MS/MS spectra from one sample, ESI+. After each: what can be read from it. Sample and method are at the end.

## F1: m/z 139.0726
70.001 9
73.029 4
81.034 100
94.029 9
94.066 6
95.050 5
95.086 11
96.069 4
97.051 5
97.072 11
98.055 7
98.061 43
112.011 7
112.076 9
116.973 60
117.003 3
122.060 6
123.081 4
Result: Ion formula probably C4H7N6+. This spectrum alone may not be enough to confirm it. Some main peaks are unassigned, so the spectrum may be mixed. Elutes at 7.8 min.

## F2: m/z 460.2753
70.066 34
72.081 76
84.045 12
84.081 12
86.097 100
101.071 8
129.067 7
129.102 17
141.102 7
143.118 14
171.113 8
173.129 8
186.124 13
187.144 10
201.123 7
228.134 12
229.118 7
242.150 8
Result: Ion formula probably C20H38N5O7+. This scan alone may not settle the call. Elutes at 7.6 min.
Peak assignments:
- m/z 70.066 C4H8N+
- m/z 72.081 C4H10N+
- m/z 84.045 C4H6NO+
- m/z 84.081 C5H10N+
- m/z 86.097 C5H12N+
- m/z 101.071 C4H9N2O+
- m/z 129.067 C5H9N2O2+
- m/z 129.102 C6H13N2O+
- m/z 141.102 C7H13N2O+
- m/z 143.118 C7H15N2O+
- m/z 171.113 C8H15N2O2+
- m/z 173.129 C8H17N2O2+
- m/z 186.124 C8H16N3O2+
- m/z 187.144 C9H19N2O2+
- m/z 201.123 C9H17N2O3+
- m/z 229.118 C10H17N2O4+
- m/z 242.150 C11H20N3O3+

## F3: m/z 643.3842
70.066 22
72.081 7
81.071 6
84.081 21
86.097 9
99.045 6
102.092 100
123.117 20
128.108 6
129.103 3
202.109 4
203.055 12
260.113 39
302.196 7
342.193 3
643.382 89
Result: Fragments with one fitting formula: 128.108 C7H14NO+, 123.117 C9H15+, 102.092 C5H12NO+, 84.081 C5H10N+, 72.081 C4H10N+. Commonly read as 84.081 (lysine or pipecolate immonium), though other structures fit. Formula: undetermined. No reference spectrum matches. Elutes at 7.7 min.

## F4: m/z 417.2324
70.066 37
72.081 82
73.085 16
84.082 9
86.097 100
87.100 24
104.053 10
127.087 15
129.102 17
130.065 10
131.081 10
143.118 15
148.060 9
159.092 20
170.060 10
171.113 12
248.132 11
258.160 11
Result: Fragments with one fitting formula: 159.092 C10H11N2+, 143.118 C7H15N2O+, 131.081 C5H11N2O2+, 130.065 C9H8N+, 129.102 C6H13N2O+, 127.087 C6H11N2O+, 86.097 C5H12N+, 72.081 C4H10N+. Commonly read as 159.092 (tryptophan immonium), 86.097 (leucine or isoleucine immonium), though other structures fit. Formula: undetermined. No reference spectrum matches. Elutes at 7.6 min.

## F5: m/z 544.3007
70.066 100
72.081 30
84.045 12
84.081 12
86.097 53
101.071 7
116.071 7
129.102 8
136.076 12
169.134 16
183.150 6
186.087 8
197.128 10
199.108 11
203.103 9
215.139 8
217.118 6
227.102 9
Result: Fragments with one fitting formula: 169.134 C9H17N2O+, 136.076 C8H10NO+, 129.102 C6H13N2O+, 116.071 C5H10NO2+, 101.071 C4H9N2O+, 86.097 C5H12N+, 84.081 C5H10N+. Commonly read as 86.097 (leucine or isoleucine immonium), though other structures fit. Formula: undetermined. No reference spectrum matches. Elutes at 7.7 min.

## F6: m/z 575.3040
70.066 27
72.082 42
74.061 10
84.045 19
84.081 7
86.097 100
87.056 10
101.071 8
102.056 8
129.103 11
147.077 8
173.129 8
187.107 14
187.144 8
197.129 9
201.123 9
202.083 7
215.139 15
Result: Fragments with one fitting formula: 173.129 C8H17N2O2+, 147.077 C5H11N2O3+, 129.103 C6H13N2O+, 102.056 C4H8NO2+, 101.071 C4H9N2O+, 87.056 C3H7N2O+, 86.097 C5H12N+, 84.081 C5H10N+, 84.045 C4H6NO+, 74.061 C3H8NO+. Commonly read as 86.097 (leucine or isoleucine immonium), 84.045 (glutamate or glutamine fragment), though other structures fit. Formula: undetermined. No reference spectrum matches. Elutes at 7.8 min.

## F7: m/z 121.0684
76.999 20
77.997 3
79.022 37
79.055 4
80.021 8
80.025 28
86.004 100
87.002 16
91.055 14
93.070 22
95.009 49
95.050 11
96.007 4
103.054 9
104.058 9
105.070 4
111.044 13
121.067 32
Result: Mass differences fit C3H6 to 79.022. Formula: undetermined. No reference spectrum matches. Elutes at 7.8 min.

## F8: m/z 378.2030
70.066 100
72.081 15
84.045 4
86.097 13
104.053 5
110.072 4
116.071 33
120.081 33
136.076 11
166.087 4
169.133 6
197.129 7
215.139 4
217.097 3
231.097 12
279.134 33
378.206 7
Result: Tentatively Tyr-Val-Pro, CC(C)C(NC(=O)C(N)Cc1ccc(O)cc1)C(=O)N1CCCC1C(=O)O or a related isomer (C19H27N3O5, [M+H]+). This scan alone may not settle the call. Elutes at 7.7 min.
Peak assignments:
- m/z 70.066 C4H8N+
- m/z 72.081 C4H10N+
- m/z 84.045 C4H6NO+
- m/z 86.097 C5H12N+
- m/z 110.072 C5H8N3+
- m/z 116.071 C5H10NO2+
- m/z 120.081 C8H10N+
- m/z 136.076 C8H10NO+
- m/z 169.133 C9H17N2O+
- m/z 197.129 C10H17N2O2+ loss of C9H11NO3
- m/z 231.097 C9H15N2O5+ loss of C10H13N
- m/z 279.134 C14H19N2O4+ loss of C5H9NO
- m/z 378.206 precursor
Candidates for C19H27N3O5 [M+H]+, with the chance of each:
- 0.22 Val-Tyr-Pro, CC(C)C(N)C(=O)NC(Cc1ccc(O)cc1)C(=O)N1CCCC1C(=O)O
- 0.16 Tyr-Val-Pro, CC(C)C(NC(=O)C(N)Cc1ccc(O)cc1)C(=O)N1CCCC1C(=O)O
- 0.62 other

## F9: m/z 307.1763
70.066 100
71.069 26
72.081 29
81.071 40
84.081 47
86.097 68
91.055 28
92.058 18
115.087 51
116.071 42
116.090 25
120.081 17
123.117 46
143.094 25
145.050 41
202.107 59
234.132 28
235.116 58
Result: Ion formula probably C15H23N4O3+. This spectrum alone may not be enough to confirm it. Elutes at 7.8 min.
Peak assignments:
- m/z 70.066 C4H8N+
- m/z 72.081 C4H10N+
- m/z 81.071 C6H9+
- m/z 84.081 C5H10N+
- m/z 86.097 C5H12N+
- m/z 91.055 C7H7+
- m/z 115.087 C5H11N2O+ loss of C10H12N2O2
- m/z 116.071 C5H10NO2+ loss of C10H13N3O
- m/z 120.081 C8H10N+ loss of C7H13N3O3
- m/z 123.117 C9H15+ loss of C6H8N4O3
Candidates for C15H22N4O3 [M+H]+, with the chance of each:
- 0.30 Feruloyl agmatine, COc1cc(C=CC(=O)NCCCCNC(=N)N)ccc1O
- 0.70 other

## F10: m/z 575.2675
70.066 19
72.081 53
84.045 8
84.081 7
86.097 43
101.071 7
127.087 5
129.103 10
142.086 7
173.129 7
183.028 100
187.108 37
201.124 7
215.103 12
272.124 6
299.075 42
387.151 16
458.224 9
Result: Fragments with one fitting formula: 173.129 C8H17N2O2+, 142.086 C7H12NO2+, 129.103 C6H13N2O+, 127.087 C6H11N2O+, 101.071 C4H9N2O+, 86.097 C5H12N+, 84.045 C4H6NO+. Commonly read as 86.097 (leucine or isoleucine immonium), though other structures fit. Formula: undetermined. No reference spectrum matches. Elutes at 7.8 min.

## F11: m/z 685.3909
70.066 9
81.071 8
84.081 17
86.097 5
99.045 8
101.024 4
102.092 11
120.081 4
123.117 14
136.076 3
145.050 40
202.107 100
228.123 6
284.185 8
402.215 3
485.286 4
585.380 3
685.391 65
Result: Ion formula probably C34H57N2O12+. Elutes at 7.8 min.
Peak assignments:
- m/z 70.066 C4H8N+
- m/z 81.071 C6H9+
- m/z 84.081 C5H10N+
- m/z 86.097 C5H12N+
- m/z 99.045 C5H7O2+
- m/z 101.024 C4H5O3+
- m/z 102.092 C5H12NO+
- m/z 123.117 C9H15+
- m/z 145.050 C6H9O4+
- m/z 202.107 C9H16NO4+
- m/z 685.391 precursor
Candidates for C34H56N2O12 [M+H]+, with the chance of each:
- 0.19 CC1(C)CC(OC(=O)CCC(=O)OC2CC(C)(C)N(CCOC(=O)CCC(=O)O)C(C)(C)C2)CC(C)(C)N1CCOC(=O)CCC(=O)O (in silico)
- 0.81 other

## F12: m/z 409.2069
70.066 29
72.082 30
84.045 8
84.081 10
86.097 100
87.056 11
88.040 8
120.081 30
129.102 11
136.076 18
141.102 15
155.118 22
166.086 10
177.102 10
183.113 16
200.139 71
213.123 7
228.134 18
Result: Tentatively Asn-Ile-Tyr, CCC(C)C(NC(=O)C(N)CC(N)=O)C(=O)NC(Cc1ccc(O)cc1)C(=O)O or a related isomer (C19H28N4O6, [M+H]+). Elutes at 7.7 min.
Peak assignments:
- m/z 70.066 C4H8N+
- m/z 72.082 C4H10N+
- m/z 84.045 C4H6NO+
- m/z 84.081 C5H10N+
- m/z 86.097 C5H12N+
- m/z 87.056 C3H7N2O+
- m/z 88.040 C3H6NO2+
- m/z 120.081 C8H10N+
- m/z 129.102 C6H13N2O+
- m/z 136.076 C8H10NO+
- m/z 141.102 C7H13N2O+
- m/z 155.118 C8H15N2O+
- m/z 166.086 C9H12NO2+
- m/z 177.102 C10H13N2O+
- m/z 183.113 C9H15N2O2+
- m/z 200.139 C9H18N3O2+
- m/z 228.134 C10H18N3O3+ loss of C9H11NO3
Candidates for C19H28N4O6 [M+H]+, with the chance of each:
- 0.18 Asn-Ile-Tyr, CCC(C)C(NC(=O)C(N)CC(N)=O)C(=O)NC(Cc1ccc(O)cc1)C(=O)O
- 0.04 Asn-Leu-Tyr, CC(C)CC(NC(=O)C(N)CC(N)=O)C(=O)NC(Cc1ccc(O)cc1)C(=O)O
- 0.04 Ile-Asn-Tyr, CCC(C)C(N)C(=O)NC(CC(N)=O)C(=O)NC(Cc1ccc(O)cc1)C(=O)O
- 0.74 other

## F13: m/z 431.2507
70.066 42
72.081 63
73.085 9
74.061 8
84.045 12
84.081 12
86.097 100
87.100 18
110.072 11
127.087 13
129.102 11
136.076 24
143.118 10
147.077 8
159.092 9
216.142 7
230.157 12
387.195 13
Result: Ion C19H35N4O7+, likely [M+H]+ of C19H34N4O7; structure open. Elutes at 7.6 min.
Peak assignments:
- m/z 70.066 C4H8N+
- m/z 72.081 C4H10N+
- m/z 74.061 C3H8NO+
- m/z 84.045 C4H6NO+
- m/z 84.081 C5H10N+
- m/z 86.097 C5H12N+
- m/z 110.072 C5H8N3+
- m/z 127.087 C6H11N2O+
- m/z 129.102 C6H13N2O+
- m/z 136.076 C8H10NO+
- m/z 143.118 C7H15N2O+
- m/z 147.077 C5H11N2O3+
- m/z 159.092 C10H11N2+

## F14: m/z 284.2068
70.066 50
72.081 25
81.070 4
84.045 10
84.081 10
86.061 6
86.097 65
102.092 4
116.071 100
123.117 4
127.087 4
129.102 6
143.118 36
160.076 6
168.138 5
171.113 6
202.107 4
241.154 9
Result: The ion is C12H30NO6+. This scan alone may not settle the call. Elutes at 7.7 min.
Peak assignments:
- m/z 81.070 C6H9+
- m/z 123.117 C9H15+ loss of C3H15NO6
- m/z 168.138 C10H18NO+ loss of C2H12O5

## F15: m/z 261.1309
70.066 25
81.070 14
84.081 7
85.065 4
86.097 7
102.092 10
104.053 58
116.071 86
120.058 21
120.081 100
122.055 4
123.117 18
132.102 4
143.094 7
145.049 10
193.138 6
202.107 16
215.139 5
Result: Fragments with one fitting formula: 123.117 C9H15+, 120.081 C8H10N+, 116.071 C5H10NO2+, 102.092 C5H12NO+, 86.097 C5H12N+, 84.081 C5H10N+, 81.070 C6H9+, 70.066 C4H8N+. Commonly read as 120.081 (phenylalanine immonium), 70.066 (proline immonium), though other structures fit. Formula: undetermined. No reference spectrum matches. Elutes at 7.7 min.

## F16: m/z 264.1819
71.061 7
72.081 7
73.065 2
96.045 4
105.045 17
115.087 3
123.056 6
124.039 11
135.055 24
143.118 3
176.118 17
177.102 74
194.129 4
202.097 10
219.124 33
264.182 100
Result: Mass differences fit C2H7N to 219.124. Candidate ion formulas, none certain: C13H22N5O+, score 0.89. Top candidate: [M+H]+ of C13H21N5O. Assuming C13H22N5O+: fragment formulas: 219.124 C11H15N4O+, 194.129 C10H16N3O+, 177.102 C10H13N2O+, 176.118 C10H14N3+, 135.055 C7H7N2O+, 123.056 C6H7N2O+, 105.045 C6H5N2+, 96.045 C5H6NO+, 72.081 C4H10N+, 71.061 C3H7N2+. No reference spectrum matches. Elutes at 7.8 min.

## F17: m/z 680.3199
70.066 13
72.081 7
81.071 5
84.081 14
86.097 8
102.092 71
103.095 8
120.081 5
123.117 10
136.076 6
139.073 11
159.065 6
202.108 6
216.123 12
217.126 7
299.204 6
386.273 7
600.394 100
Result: Fragments with one fitting formula: 136.076 C8H10NO+, 123.117 C9H15+, 102.092 C5H12NO+, 86.097 C5H12N+, 84.081 C5H10N+, 72.081 C4H10N+, 70.066 C4H8N+. Formula: undetermined. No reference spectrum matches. Elutes at 7.8 min.

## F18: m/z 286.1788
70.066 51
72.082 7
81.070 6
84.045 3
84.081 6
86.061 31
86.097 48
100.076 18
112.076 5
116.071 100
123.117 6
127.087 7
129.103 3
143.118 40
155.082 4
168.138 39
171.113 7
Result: Fragments with one fitting formula: 168.138 C10H18NO+, 123.117 C9H15+, 116.071 C5H10NO2+, 100.076 C5H10NO+, 86.097 C5H12N+, 86.061 C4H8NO+, 84.081 C5H10N+, 81.070 C6H9+. Commonly read as 86.097 (leucine or isoleucine immonium), though other structures fit. Formula: undetermined. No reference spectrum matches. Elutes at 7.6 min.

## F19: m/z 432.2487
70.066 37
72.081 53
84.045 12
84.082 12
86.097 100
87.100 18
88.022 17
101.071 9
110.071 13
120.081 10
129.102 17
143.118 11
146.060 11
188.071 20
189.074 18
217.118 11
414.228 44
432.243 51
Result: Fragments with one fitting formula: 143.118 C7H15N2O+, 129.102 C6H13N2O+, 120.081 C8H10N+, 110.071 C5H8N3+, 101.071 C4H9N2O+, 86.097 C5H12N+, 84.045 C4H6NO+. Commonly read as 86.097 (leucine or isoleucine immonium), though other structures fit. Formula: undetermined. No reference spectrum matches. Elutes at 7.5 min.

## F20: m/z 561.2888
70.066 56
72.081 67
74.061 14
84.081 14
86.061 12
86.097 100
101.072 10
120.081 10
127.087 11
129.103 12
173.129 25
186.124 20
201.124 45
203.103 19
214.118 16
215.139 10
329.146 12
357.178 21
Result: Fragments with one fitting formula: 173.129 C8H17N2O2+, 129.103 C6H13N2O+, 127.087 C6H11N2O+, 120.081 C8H10N+, 101.072 C4H9N2O+, 86.097 C5H12N+, 86.061 C4H8NO+, 84.081 C5H10N+, 74.061 C3H8NO+. Commonly read as 86.097 (leucine or isoleucine immonium), though other structures fit. Formula: undetermined. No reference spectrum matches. Elutes at 7.7 min.

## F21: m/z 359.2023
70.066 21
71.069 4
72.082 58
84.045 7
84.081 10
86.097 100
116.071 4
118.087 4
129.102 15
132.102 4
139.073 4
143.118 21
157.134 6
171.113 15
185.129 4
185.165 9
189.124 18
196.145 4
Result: Fragments with one fitting formula: 157.134 C8H17N2O+, 143.118 C7H15N2O+, 129.102 C6H13N2O+, 86.097 C5H12N+, 84.081 C5H10N+, 84.045 C4H6NO+. Commonly read as 86.097 (leucine or isoleucine immonium), though other structures fit. Formula: undetermined. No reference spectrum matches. Elutes at 7.6 min.

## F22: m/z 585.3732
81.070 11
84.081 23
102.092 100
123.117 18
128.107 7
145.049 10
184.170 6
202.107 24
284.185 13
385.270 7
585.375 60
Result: Ion formula probably C30H53N2O9+. Elutes at 7.6 min.
Peak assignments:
- m/z 81.070 C6H9+
- m/z 84.081 C5H10N+
- m/z 102.092 C5H12NO+
- m/z 123.117 C9H15+
- m/z 128.107 C7H14NO+
- m/z 145.049 C6H9O4+
- m/z 184.170 C11H22NO+
- m/z 202.107 C9H16NO4+
- m/z 284.185 C15H26NO4+
- m/z 385.270 C20H37N2O5+
- m/z 585.375 precursor
Candidates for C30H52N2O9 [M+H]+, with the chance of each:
- 0.10 CC1(C)CC(OC(=O)CCC(=O)OC2CC(C)(C)N(CCOC(=O)CCC(=O)O)C(C)(C)C2)CC(C)(C)N1CCO (in silico)
- 0.90 other

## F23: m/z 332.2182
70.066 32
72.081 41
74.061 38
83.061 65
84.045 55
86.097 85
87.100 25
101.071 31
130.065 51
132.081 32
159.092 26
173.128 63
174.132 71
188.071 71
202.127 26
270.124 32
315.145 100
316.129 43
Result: Ion C15H30N3O5+, likely [M+H]+ of C15H29N3O5; structure open. Elutes at 7.7 min.
Peak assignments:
- m/z 70.066 C4H8N+
- m/z 72.081 C4H10N+
- m/z 74.061 C3H8NO+
- m/z 83.061 C4H7N2+
- m/z 84.045 C4H6NO+
- m/z 86.097 C5H12N+
- m/z 101.071 C4H9N2O+
- m/z 130.065 C9H8N+
- m/z 132.081 C9H10N+
- m/z 159.092 C10H11N2+ loss of C5H19NO5
- m/z 173.128 C8H17N2O2+ loss of C7H13NO3

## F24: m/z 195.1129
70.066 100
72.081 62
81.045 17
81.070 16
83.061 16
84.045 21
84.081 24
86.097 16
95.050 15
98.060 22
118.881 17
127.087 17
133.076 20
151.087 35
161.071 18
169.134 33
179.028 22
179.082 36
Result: Ion formula probably C10H15N2O2+. Elutes at 7.7 min.
Peak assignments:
- m/z 70.066 C4H8N+ loss of C6H7NO2
- m/z 72.081 C4H10N+ loss of C6H5NO2
- m/z 81.045 C4H5N2+ loss of C6H10O2
- m/z 81.070 C6H9+ loss of C4H6N2O2
- m/z 83.061 C4H7N2+ loss of C6H8O2
- m/z 84.045 C4H6NO+ loss of C6H9NO
- m/z 84.081 C5H10N+ loss of C5H5NO2
- m/z 86.097 C5H12N+ loss of C5H3NO2
- m/z 95.050 C6H7O+ loss of C4H8N2O
- m/z 98.060 C5H8NO+ loss of C5H7NO
- m/z 127.087 C6H11N2O+ loss of C4H4O
- m/z 133.076 C8H9N2+ loss of C2H6O2
- m/z 151.087 C8H11N2O+ loss of C2H4O
- m/z 161.071 C9H9N2O+ loss of CH6O
- m/z 179.082 C9H11N2O2+ loss of CH4

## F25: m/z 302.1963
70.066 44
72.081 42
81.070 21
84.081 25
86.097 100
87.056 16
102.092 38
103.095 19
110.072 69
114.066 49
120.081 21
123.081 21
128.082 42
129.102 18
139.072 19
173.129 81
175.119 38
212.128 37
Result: Ion C15H28NO5+, likely [M+H]+ of C15H27NO5; structure open. Elutes at 7.6 min.

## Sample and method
The study covers: Fungi, Bacteria, Eukaryota
Preparation in this study: Sediment extracts analysed by UHPLC coupled to Q Exactive Orbitrap mass spectrometer.
Material: ocean sediment
Method: UHPLC Q Exactive Orbitrap
Title: Ocean Sediments
Tags: Ocean sediments, marine metabolites
